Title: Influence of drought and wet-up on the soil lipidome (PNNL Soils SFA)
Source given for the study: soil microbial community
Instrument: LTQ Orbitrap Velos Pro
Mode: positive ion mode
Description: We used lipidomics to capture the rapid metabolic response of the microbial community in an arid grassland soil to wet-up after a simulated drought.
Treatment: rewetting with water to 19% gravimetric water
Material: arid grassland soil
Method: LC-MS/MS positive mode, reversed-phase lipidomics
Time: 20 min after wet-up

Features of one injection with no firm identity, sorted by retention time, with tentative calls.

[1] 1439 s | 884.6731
259.2049, 100 "C18H27O+";
129.0696, 32 "C10H9+";
149.0957, 31 "C10H13O+";
257.1895, 30 "C18H25O+";
171.1163, 30 "C13H15+";
91.0537, 24 "C7H7+";
157.1007, 23 "C12H13+";
95.0850, 22 "C7H11+";
135.0802, 22 "C9H11O+";
119.0851, 22 "C9H11+";
105.0693, 21 "C8H9+";
117.0695, 19 "C9H9+";
121.1007, 19 "C9H13+";
131.0852, 19 "C10H11+";
133.1007, 19 "C10H13+";
161.1322, 18 "C12H17+";
241.1944, 18 "C18H25+";
93.0693, 18 "C7H9+"
ID: C57H90NO6+; most likely C57H86O6 as [M+NH4]+. No structure assigned.

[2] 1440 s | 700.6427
282.2785, 100 "C18H36NO+";
682.6326, 47 "C42H84NO5+ (loss of H2O)";
264.2680, 45 "C18H34N+";
300.2890, 39 "C18H38NO2+";
664.6227, 37 "C42H82NO4+ (loss of 2 H2O)";
265.2522, 22 "C18H33O+";
646.6124, 21 "C42H80NO3+ (loss of 3 H2O)";
252.2682, 16 "C17H34N+";
683.6362, 12;
283.2819, 10;
665.6259, 9;
340.2835, 7 "C20H38NO3+";
318.2996, 6 "C18H40NO3+";
647.6158, 6;
95.0850, 5 "C7H11+";
109.1008, 5 "C8H13+"
ID: C42H86NO6+; most likely C42H85NO6 as [M+H]+. No structure assigned.

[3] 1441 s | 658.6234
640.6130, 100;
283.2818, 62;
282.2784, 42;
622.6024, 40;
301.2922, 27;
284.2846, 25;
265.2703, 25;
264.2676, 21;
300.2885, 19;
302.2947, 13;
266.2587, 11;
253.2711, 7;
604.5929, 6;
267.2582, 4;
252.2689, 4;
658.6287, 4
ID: Ion formula probably C40H82NO5+. What was isolated is the M+2 isotope of that ion.

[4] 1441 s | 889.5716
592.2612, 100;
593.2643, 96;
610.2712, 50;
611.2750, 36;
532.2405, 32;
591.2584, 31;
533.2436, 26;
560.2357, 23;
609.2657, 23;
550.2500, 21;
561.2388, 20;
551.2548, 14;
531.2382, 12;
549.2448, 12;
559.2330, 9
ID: Ion formula probably C55H75N4O6+. What was isolated is the M+2 isotope of that ion.

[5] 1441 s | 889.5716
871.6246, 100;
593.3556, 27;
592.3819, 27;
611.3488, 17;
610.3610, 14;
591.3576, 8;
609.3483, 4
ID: Ion formula probably C55H75N4O6+. What was isolated is the M+2 isotope of that ion.

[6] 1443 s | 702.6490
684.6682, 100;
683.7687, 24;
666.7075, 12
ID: Ion formula C42H86NO6+; adduct and structure open. What was isolated is the M+2 isotope of that ion.

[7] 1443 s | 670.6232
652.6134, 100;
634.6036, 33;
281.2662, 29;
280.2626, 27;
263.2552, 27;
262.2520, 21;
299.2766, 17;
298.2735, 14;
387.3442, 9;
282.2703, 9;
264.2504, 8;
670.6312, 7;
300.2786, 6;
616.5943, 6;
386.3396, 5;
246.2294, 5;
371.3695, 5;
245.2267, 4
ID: Candidate ion formulas, none certain: C43H80N3O2+ (57% of fragment height); C41H85NO3P+ (54% of fragment height). Precursor loses H2O to 652.6134, 2 H2O to 634.6036.

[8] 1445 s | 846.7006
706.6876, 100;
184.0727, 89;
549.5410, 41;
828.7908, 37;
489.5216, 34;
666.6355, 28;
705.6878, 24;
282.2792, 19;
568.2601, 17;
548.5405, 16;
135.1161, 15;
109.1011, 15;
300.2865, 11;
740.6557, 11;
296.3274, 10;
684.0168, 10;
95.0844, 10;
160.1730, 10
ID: Precursor loses C6H12O6 to 666.6355. Fragments with one fitting formula: 135.1161 C10H15+, 109.1011 C8H13+.

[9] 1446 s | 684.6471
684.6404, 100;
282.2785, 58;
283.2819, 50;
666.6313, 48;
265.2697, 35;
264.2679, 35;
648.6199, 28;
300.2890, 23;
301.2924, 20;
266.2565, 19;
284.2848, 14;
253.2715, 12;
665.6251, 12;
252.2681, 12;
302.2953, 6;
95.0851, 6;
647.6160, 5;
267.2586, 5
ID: Fragments with one fitting formula: 95.0851 C7H11+.

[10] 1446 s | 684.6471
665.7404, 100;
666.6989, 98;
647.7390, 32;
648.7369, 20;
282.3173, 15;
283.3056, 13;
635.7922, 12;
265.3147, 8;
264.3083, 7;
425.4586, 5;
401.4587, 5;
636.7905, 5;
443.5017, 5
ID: Ion formula probably C42H86NO5+. Much of the strong signal is not assigned to this ion.

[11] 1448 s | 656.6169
282.2783, 100 "C18H36NO+";
638.6061, 53 "C40H80NO4+ (loss of H2O)";
264.2677, 44 "C18H34N+";
300.2887, 43 "C18H38NO2+";
620.5959, 28 "C40H78NO3+ (loss of 2 H2O)";
265.2516, 19 "C18H33O+";
252.2679, 12 "C17H34N+";
356.3510, 7 "C22H46NO2+";
318.2989, 5 "C18H40NO3+";
602.5853, 5 "C40H76NO2+ (loss of 3 H2O)"
ID: A weak lead: Cer 40:0;O4, C40H81NO5, [M+H]+.

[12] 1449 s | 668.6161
650.6056, 100 "C41H80NO4+ (loss of H2O)";
280.2624, 79 "C18H34NO+";
262.2520, 70 "C18H32N+";
298.2731, 44 "C18H36NO2+";
632.5933, 38 "C41H78NO3+ (loss of 2 H2O)";
263.2360, 22 "C18H31O+";
283.2817, 17;
301.2924, 15;
282.2780, 15 "C18H36NO+";
245.2256, 13 "C18H29+";
300.2889, 12 "C18H38NO2+";
370.3675, 11 "C23H48NO2+";
264.2673, 11 "C18H34N+";
265.2704, 11;
316.2833, 8 "C18H38NO3+";
496.5062, 8 "C32H66NO2+";
95.0849, 7 "C7H11+";
668.6080, 7
ID: C41H82NO5+; most likely C41H81NO5 as [M+H]+. No structure assigned.

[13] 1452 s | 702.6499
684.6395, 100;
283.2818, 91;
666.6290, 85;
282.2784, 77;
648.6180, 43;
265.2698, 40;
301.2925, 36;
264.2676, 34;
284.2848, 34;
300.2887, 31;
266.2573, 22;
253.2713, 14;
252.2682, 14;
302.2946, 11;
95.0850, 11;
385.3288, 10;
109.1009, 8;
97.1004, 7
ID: Precursor loses H2O to 684.6395, 2 H2O to 666.6290, 3 H2O to 648.6180. Fragments with one fitting formula: 109.1009 C8H13+, 97.1004 C7H13+, 95.0850 C7H11+.

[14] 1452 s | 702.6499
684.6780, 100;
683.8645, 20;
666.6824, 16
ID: Ion formula C42H86NO6+; adduct and structure open. What was isolated is the M+2 isotope of that ion.

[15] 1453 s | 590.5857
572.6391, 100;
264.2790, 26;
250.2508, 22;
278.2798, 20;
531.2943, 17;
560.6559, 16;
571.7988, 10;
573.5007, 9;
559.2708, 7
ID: Ion formula C39H76NO2+; adduct and structure open. A better scan would help confirm this. Much of the strong signal is not assigned to this ion.
